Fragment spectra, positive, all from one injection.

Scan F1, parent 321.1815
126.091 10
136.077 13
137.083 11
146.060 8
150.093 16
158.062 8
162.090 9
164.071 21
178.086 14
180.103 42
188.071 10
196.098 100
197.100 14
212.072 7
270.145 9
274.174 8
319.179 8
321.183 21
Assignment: Formula candidates: C17H25N2O4+, score 0.15. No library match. Eluted at 4.3 min.

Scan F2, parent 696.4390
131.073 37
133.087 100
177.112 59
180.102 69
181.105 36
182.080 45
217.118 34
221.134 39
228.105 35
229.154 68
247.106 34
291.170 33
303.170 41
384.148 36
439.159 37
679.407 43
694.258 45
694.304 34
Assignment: Tentative composition C30H66NO16+. This scan alone may not settle the call. Eluted at 4.3 min.
Peak formulas, by exact mass: 133.087: C6H13O3+; 177.112: C8H17O4+; 221.134: C17H17+; 228.105: C14H14NO2+

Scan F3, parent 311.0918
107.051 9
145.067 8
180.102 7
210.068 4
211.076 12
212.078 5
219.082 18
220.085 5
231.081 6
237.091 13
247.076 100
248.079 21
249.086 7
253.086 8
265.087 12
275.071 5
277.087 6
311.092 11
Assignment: C18H15O5+; most likely C18H14O5 as [M+H]+. No structure assigned. Eluted at 4.4 min.
Peak formulas, by exact mass: 107.051: C7H7O+; 145.067: C10H9O+; 211.076: C14H11O2+; 219.082: C16H11O+ (C2H4O4 lost); 231.081: C17H11O+ (CH4O4 lost); 237.091: C16H13O2+ (C2H2O3 lost); 247.076: C17H11O2+ (CH2O2 + H2O lost); 253.086: C16H13O3+ (C2H2O2 lost); 265.087: C17H13O3+ (CH2O2 lost); 275.071: C18H11O3+ (2 H2O lost); 311.092: C18H15O5+ precursor

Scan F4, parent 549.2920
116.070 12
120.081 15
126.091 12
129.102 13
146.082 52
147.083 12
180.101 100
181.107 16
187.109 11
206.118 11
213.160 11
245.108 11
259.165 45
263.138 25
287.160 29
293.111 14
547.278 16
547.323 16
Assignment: Fragments with one fitting formula: 146.082 C6H12NO3+, 116.070 C5H10NO2+. No confident formula. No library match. Eluted at 4.4 min.

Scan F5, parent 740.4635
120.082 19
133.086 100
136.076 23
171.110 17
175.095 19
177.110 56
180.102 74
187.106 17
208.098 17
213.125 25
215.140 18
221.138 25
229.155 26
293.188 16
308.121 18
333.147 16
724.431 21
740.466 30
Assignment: Tentative composition C32H70NO17+. This scan alone may not settle the call. Eluted at 4.4 min.
Peak formulas, by exact mass: 133.086: C6H13O3+; 208.098: C11H14NO3+; 221.138: C10H21O5+; 333.147: C22H21O3+; 724.431: C31H66NO17+ (CH4 lost); 740.466: C32H70NO17+ precursor

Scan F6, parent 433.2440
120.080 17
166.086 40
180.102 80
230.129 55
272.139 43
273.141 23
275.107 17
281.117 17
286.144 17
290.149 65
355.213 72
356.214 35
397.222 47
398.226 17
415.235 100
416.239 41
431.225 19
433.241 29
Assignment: Neutral losses: H2O to 415.235, 2 H2O to 397.222. No confident formula. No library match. Eluted at 4.4 min.

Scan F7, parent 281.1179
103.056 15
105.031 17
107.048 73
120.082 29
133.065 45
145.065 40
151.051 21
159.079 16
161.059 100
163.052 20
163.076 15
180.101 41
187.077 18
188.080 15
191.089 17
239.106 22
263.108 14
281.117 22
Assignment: Neutral losses: H2O to 263.108, C2H2O to 239.106. Formula candidates: C13H18ClN4O+, score 0.09. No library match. Eluted at 4.4 min.

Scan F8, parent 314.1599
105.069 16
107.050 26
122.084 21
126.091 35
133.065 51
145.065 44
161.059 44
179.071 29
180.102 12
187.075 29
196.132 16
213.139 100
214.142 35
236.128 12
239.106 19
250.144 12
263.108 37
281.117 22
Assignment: Neutral losses: CH2O2 + H2O to 250.144. No confident formula. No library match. Eluted at 4.4 min.

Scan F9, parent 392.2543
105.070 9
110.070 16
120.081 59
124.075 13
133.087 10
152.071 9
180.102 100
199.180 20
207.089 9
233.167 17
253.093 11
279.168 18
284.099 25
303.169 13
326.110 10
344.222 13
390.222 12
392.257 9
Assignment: Tentative composition C21H34N3O4+. This ion alone may not settle the call. Eluted at 4.5 min.
Peak formulas, by exact mass: 105.070: C8H9+; 120.081: C8H10N+; 124.075: C7H10NO+; 152.071: C8H10NO2+; 199.180: C11H23N2O+; 233.167: C14H21N2O+; 303.169: C17H23N2O3+ (C4H11NO lost); 392.257: C21H34N3O4+ precursor

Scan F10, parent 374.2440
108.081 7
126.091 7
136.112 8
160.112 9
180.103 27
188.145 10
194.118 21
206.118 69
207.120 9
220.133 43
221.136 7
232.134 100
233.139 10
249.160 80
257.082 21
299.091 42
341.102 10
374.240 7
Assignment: C21H32N3O3+; most likely C21H31N3O3 as [M+H]+. No structure assigned. Eluted at 4.5 min.
Peak formulas, by exact mass: 108.081: C7H10N+; 126.091: C7H12NO+; 136.112: C9H14N+; 160.112: C11H14N+; 188.145: C13H18N+; 194.118: C11H16NO2+; 206.118: C12H16NO2+; 220.133: C13H18NO2+; 232.134: C14H18NO2+; 249.160: C14H21N2O2+

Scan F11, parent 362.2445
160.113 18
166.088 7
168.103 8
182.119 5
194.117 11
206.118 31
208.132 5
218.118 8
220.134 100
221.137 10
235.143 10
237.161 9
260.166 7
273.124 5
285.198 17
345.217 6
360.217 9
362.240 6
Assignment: Formula candidates: C20H32N3O3+, score 0.66. Top candidate: [M+H]+ of C20H31N3O3. Assuming C20H32N3O3+: fragment formulas: 345.217 C20H29N2O3+, 285.198 C18H25N2O+, 260.166 C16H22NO2+, 237.161 C13H21N2O2+, 235.143 C13H19N2O2+, 220.134 C13H18NO2+, 218.118 C13H16NO2+, 208.132 C12H18NO2+, 206.118 C12H16NO2+, 194.117 C11H16NO2+, 182.119 C10H16NO2+, 168.103 C9H14NO2+, 166.088 C9H12NO2+, 160.113 C11H14N+. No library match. Eluted at 4.6 min.

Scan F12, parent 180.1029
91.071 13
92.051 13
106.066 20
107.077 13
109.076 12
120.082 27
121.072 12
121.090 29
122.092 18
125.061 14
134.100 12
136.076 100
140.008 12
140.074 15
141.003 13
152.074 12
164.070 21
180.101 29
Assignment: C10H14NO2+; most likely C10H13NO2 as [M+H]+. No structure assigned. Eluted at 4.6 min.
Peak formulas, by exact mass: 92.051: C6H6N+ (C4H8O2 lost); 106.066: C7H8N+ (C3H6O2 lost); 120.082: C8H10N+ (C2H4O2 lost); 125.061: C7H9O2+ (C3H5N lost); 136.076: C8H10NO+ (C2H4O lost); 164.070: C9H10NO2+ (CH4 lost)

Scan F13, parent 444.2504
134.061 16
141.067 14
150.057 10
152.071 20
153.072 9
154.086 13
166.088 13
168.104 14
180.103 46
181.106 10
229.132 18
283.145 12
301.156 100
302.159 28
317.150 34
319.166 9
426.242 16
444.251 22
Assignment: C24H34N3O5+; most likely C24H33N3O5 as [M+H]+. No structure assigned. Likely class: Tetrapyrroles and derivatives. Eluted at 4.7 min.
Peak formulas, by exact mass: 134.061: C8H8NO+; 141.067: C6H9N2O2+; 150.057: C8H8NO2+; 152.071: C8H10NO2+; 154.086: C8H12NO2+; 166.088: C9H12NO2+; 168.104: C9H14NO2+; 283.145: C17H19N2O2+; 301.156: C17H21N2O3+; 317.150: C17H21N2O4+; 319.166: C17H23N2O4+; 426.242: C24H32N3O4+ (H2O lost); 444.251: C24H34N3O5+ precursor

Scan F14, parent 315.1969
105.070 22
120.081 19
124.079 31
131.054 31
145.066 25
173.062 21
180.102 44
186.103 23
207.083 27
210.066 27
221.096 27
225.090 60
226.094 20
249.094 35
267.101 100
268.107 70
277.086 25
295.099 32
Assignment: No confident formula. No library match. Eluted at 4.7 min.

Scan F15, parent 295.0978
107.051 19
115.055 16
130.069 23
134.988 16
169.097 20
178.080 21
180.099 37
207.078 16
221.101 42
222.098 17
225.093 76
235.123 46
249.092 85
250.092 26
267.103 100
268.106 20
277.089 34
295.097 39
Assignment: Tentative composition C18H15O4+. Eluted at 4.7 min.

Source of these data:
Listed for the study as a whole: Homo sapiens, Rattus norvegicus
Instrument: maXis
Preparation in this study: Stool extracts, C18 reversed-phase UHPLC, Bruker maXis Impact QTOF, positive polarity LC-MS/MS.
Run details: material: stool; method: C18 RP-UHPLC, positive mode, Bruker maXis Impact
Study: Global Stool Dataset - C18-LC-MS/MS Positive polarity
